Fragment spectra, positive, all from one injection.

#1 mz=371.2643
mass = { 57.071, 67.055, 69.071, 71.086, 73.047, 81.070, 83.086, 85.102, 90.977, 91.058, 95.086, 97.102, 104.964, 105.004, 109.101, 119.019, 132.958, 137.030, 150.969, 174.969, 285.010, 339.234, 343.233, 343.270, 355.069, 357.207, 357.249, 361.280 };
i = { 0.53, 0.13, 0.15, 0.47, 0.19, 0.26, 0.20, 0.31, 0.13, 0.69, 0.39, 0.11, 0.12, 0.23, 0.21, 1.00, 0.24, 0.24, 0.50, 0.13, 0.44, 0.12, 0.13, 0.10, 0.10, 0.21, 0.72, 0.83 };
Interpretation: Fragments with one fitting formula: 109.101 C8H13+, 97.102 C7H13+, 95.086 C7H11+, 85.102 C6H13+, 83.086 C6H11+, 81.070 C6H9+, 71.086 C5H11+, 67.055 C5H7+. Observed at 2358 s.

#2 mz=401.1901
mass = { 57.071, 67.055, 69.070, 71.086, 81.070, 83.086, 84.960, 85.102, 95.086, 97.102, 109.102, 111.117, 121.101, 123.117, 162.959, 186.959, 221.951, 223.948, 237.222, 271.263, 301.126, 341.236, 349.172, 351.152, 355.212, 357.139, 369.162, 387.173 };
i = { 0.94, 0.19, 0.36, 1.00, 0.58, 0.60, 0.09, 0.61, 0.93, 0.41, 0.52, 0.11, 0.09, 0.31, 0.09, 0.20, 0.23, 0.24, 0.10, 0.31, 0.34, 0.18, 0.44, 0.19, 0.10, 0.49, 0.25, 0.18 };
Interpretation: Fragments with one fitting formula: 123.117 C9H15+, 121.101 C9H13+, 111.117 C8H15+, 109.102 C8H13+, 97.102 C7H13+, 95.086 C7H11+, 85.102 C6H13+, 83.086 C6H11+, 81.070 C6H9+, 71.086 C5H11+, 69.070 C5H9+, 67.055 C5H7+. Observed at 2359 s.

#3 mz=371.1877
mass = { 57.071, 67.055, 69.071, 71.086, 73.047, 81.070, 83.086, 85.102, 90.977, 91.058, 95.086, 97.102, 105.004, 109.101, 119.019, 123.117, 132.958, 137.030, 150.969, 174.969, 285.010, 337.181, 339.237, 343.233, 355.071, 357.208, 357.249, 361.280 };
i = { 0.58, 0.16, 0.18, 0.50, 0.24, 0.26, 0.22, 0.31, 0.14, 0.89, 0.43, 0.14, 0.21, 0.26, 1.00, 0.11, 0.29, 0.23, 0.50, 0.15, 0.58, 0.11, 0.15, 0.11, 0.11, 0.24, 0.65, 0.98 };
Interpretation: Fragments with one fitting formula: 123.117 C9H15+, 109.101 C8H13+, 97.102 C7H13+, 95.086 C7H11+, 85.102 C6H13+, 83.086 C6H11+, 81.070 C6H9+, 71.086 C5H11+, 67.055 C5H7+. Observed at 2360 s.

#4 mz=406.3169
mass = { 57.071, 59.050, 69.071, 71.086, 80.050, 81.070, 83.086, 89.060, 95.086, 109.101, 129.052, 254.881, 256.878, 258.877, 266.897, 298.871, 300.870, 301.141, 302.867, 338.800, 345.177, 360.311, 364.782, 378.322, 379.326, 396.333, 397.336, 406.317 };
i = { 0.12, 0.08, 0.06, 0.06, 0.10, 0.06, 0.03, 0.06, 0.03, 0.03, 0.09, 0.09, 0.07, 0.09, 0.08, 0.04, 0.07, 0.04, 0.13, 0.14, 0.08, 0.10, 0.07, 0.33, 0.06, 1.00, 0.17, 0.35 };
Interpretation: Fragments with one fitting formula: 89.060 C4H9O2+, 81.070 C6H9+, 80.050 C5H6N+, 71.086 C5H11+, 69.071 C5H9+. Observed at 2377 s.

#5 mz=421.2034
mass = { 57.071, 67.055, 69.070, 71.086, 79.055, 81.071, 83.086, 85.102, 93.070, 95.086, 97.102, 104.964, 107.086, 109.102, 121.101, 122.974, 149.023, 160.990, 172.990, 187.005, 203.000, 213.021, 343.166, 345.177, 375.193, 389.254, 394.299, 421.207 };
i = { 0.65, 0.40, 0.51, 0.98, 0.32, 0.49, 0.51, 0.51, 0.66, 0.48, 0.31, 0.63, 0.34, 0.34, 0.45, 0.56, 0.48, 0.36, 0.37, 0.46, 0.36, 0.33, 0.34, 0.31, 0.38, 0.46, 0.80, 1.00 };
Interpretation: Fragments with one fitting formula: 121.101 C9H13+, 109.102 C8H13+, 107.086 C8H11+, 97.102 C7H13+, 93.070 C7H9+, 85.102 C6H13+, 83.086 C6H11+, 81.071 C6H9+, 79.055 C6H7+, 71.086 C5H11+, 69.070 C5H9+, 67.055 C5H7+. Observed at 2387 s.

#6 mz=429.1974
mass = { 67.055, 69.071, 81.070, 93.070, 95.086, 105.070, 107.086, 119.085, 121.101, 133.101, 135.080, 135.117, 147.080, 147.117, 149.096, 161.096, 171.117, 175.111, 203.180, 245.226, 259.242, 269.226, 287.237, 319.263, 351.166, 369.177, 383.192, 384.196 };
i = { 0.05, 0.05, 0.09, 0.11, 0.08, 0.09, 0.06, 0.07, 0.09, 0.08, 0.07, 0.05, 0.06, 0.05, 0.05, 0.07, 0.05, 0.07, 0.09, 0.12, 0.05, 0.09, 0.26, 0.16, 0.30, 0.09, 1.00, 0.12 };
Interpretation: Fragments with one fitting formula: 171.117 C13H15+, 147.117 C11H15+, 147.080 C10H11O+, 133.101 C10H13+, 121.101 C9H13+, 119.085 C9H11+, 107.086 C8H11+, 105.070 C8H9+, 95.086 C7H11+, 93.070 C7H9+, 81.070 C6H9+. Formula candidates: C17H33O12+, score 0.36. Observed at 2394 s.

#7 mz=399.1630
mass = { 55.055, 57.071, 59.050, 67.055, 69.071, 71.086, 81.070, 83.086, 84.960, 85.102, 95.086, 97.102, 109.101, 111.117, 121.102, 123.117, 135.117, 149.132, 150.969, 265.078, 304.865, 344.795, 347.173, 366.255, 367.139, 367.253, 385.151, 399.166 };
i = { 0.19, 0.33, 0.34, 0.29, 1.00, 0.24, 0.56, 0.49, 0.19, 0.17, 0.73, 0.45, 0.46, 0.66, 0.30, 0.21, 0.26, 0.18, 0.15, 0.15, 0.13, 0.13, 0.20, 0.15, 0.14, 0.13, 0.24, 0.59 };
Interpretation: Precursor loses CH4O to 367.139. Fragments with one fitting formula: 135.117 C10H15+, 123.117 C9H15+, 121.102 C9H13+, 111.117 C8H15+, 109.101 C8H13+, 97.102 C7H13+, 95.086 C7H11+, 85.102 C6H13+, 83.086 C6H11+, 81.070 C6H9+, 71.086 C5H11+, 69.071 C5H9+, 67.055 C5H7+. Observed at 2424 s.

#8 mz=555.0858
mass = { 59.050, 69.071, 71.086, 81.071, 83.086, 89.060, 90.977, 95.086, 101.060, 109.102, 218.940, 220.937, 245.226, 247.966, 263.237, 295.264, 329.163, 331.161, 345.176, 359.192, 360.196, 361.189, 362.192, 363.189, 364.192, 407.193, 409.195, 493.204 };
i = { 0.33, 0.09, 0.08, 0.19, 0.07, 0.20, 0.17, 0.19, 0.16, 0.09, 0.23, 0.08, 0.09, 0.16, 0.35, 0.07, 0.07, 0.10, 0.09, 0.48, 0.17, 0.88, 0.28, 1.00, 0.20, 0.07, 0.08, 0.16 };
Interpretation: Fragments with one fitting formula: 109.102 C8H13+, 101.060 C5H9O2+, 95.086 C7H11+, 89.060 C4H9O2+, 83.086 C6H11+, 81.071 C6H9+, 71.086 C5H11+. Observed at 2424 s.

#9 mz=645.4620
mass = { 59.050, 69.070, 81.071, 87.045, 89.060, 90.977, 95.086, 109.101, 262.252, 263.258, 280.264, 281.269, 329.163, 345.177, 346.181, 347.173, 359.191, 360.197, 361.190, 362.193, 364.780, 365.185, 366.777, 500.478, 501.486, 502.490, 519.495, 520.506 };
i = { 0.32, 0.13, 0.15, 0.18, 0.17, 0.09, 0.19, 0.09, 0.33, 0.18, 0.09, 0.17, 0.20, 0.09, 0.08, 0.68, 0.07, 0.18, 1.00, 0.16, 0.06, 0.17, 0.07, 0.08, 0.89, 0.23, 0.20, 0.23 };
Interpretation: Fragments with one fitting formula: 109.101 C8H13+, 95.086 C7H11+, 89.060 C4H9O2+, 87.045 C4H7O2+, 69.070 C5H9+. Observed at 2433 s.

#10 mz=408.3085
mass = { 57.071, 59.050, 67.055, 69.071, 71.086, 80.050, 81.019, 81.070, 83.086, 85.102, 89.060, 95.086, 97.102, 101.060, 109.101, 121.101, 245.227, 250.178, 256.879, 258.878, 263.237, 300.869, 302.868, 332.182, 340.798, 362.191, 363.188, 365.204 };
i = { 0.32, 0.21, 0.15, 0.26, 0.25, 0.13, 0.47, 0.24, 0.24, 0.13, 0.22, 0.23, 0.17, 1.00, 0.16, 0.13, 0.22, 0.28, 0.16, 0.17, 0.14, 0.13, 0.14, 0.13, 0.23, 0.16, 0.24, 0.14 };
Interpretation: Fragments with one fitting formula: 121.101 C9H13+, 109.101 C8H13+, 101.060 C5H9O2+, 97.102 C7H13+, 95.086 C7H11+, 89.060 C4H9O2+, 85.102 C6H13+, 83.086 C6H11+, 81.070 C6H9+, 80.050 C5H6N+, 67.055 C5H7+. Observed at 2483 s.

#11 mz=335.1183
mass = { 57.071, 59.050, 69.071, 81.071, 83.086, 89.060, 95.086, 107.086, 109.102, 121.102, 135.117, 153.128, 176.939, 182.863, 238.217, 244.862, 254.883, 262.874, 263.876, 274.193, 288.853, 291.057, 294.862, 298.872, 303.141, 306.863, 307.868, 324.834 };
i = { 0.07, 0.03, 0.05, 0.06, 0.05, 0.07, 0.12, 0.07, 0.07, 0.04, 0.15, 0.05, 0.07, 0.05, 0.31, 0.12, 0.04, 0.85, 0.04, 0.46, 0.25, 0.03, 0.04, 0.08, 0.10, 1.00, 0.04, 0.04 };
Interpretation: Fragments with one fitting formula: 153.128 C10H17O+, 135.117 C10H15+, 109.102 C8H13+, 107.086 C8H11+, 95.086 C7H11+, 89.060 C4H9O2+, 81.071 C6H9+, 69.071 C5H9+. Observed at 2505 s.

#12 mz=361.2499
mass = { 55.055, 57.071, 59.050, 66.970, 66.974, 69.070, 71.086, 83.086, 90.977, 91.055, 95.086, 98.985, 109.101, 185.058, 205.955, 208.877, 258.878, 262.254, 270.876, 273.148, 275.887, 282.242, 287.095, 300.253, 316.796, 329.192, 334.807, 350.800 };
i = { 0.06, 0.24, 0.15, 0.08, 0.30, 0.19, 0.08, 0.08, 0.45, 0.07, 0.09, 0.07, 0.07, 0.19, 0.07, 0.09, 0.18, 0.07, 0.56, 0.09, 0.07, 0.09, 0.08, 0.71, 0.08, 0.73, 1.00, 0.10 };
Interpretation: Best ion formula, uncertain: C21H38KO2+. Another ion of the same compound would help confirm this. Observed at 2552 s.

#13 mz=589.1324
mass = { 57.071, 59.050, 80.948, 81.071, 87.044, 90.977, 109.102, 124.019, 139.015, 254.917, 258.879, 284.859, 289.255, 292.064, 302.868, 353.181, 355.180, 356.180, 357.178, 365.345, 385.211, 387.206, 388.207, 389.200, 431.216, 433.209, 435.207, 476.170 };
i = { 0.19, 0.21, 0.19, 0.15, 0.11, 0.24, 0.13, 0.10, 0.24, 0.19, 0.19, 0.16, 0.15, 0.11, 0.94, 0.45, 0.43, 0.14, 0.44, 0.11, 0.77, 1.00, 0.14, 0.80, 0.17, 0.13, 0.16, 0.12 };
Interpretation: Fragments with one fitting formula: 109.102 C8H13+, 87.044 C4H7O2+, 81.071 C6H9+. Observed at 2553 s.

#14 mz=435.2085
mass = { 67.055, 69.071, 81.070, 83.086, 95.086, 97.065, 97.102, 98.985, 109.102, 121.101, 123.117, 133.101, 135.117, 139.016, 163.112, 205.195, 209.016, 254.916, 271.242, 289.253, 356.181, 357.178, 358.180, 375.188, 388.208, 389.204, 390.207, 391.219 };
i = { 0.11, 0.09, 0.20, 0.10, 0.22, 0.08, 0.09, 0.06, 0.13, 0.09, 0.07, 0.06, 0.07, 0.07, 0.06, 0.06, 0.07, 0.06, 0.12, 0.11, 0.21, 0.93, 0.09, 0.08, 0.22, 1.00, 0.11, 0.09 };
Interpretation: Precursor loses CH2O2 to 389.204. Fragments with one fitting formula: 163.112 C11H15O+, 135.117 C10H15+, 133.101 C10H13+, 123.117 C9H15+, 121.101 C9H13+, 109.102 C8H13+, 97.102 C7H13+, 97.065 C6H9O+, 95.086 C7H11+, 83.086 C6H11+, 81.070 C6H9+, 69.071 C5H9+, 67.055 C5H7+. Observed at 2556 s.

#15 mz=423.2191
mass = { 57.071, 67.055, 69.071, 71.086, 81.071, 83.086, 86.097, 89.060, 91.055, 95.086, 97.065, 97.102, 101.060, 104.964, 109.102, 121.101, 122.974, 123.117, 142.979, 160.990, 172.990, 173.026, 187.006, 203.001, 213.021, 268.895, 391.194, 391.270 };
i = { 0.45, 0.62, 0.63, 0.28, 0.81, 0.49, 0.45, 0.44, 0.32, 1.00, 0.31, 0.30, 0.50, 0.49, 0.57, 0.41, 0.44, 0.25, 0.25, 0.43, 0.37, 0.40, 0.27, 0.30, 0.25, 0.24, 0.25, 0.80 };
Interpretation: Precursor loses CH4O to 391.194. Fragments with one fitting formula: 123.117 C9H15+, 121.101 C9H13+, 109.102 C8H13+, 101.060 C5H9O2+, 97.102 C7H13+, 97.065 C6H9O+, 95.086 C7H11+, 91.055 C7H7+, 89.060 C4H9O2+, 86.097 C5H12N+, 83.086 C6H11+, 81.071 C6H9+, 71.086 C5H11+. Observed at 2558 s.

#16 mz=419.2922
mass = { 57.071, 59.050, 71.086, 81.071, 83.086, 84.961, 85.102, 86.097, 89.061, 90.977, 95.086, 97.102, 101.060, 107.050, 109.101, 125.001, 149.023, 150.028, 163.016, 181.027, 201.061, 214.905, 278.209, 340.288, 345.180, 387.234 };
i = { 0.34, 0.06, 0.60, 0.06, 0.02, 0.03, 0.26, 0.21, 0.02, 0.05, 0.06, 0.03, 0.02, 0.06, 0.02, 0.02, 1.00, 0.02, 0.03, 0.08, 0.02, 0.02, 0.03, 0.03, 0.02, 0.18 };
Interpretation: Fragments with one fitting formula: 149.023 C8H5O3+, 107.050 C7H7O+, 95.086 C7H11+, 86.097 C5H12N+, 85.102 C6H13+, 81.071 C6H9+, 71.086 C5H11+. Observed at 2563 s.

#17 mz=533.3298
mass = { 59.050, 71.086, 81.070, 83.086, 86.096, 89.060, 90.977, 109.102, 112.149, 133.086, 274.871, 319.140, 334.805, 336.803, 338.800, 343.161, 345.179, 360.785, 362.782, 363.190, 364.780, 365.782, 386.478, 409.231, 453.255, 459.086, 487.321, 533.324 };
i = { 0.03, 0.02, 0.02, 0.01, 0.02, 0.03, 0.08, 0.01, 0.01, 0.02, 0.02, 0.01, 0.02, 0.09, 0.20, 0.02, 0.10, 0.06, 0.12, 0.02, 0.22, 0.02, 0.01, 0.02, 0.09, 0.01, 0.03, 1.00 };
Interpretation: Fragments with one fitting formula: 109.102 C8H13+, 89.060 C4H9O2+, 81.070 C6H9+, 71.086 C5H11+, 59.050 C3H7O+. Observed at 2564 s.

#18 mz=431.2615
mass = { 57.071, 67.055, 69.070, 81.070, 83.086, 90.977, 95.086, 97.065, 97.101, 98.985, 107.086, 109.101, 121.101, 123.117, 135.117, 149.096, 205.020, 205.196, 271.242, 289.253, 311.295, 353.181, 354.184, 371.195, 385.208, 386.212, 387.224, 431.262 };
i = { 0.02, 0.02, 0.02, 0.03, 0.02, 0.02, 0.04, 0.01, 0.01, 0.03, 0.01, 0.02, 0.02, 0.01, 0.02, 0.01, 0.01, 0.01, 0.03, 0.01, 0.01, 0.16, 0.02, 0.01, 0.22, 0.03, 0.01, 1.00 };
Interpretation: Fragments with one fitting formula: 135.117 C10H15+, 123.117 C9H15+, 121.101 C9H13+, 109.101 C8H13+, 107.086 C8H11+, 97.101 C7H13+, 97.065 C6H9O+, 95.086 C7H11+, 83.086 C6H11+, 81.070 C6H9+, 69.070 C5H9+, 67.055 C5H7+. Observed at 2567 s.

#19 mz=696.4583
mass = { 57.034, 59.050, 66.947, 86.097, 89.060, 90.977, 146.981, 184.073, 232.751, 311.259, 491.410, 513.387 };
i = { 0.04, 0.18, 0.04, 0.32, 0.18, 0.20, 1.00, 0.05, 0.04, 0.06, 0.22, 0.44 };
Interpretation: Probably PC 28:2, C36H68NO8P, as [M+Na]+. Estimated probability 0.81. Observed at 2577 s.
Annotated peaks: 57.034 = C3H5O+; 59.050 = C3H7O+; 86.097 = C5H12N+; 146.981 = C2H5NaO4P+; 311.259 = C19H35O3+; 491.410 = C31H55O4+

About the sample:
Organism or sample type: Bathymodiolus gladius
Mass spectrometer: Q Exactive
Preparation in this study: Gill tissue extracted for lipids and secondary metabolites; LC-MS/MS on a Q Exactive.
Sample: material: gill tissue
Study: Bathymodiolus comp
Keywords: metabolomics
Repository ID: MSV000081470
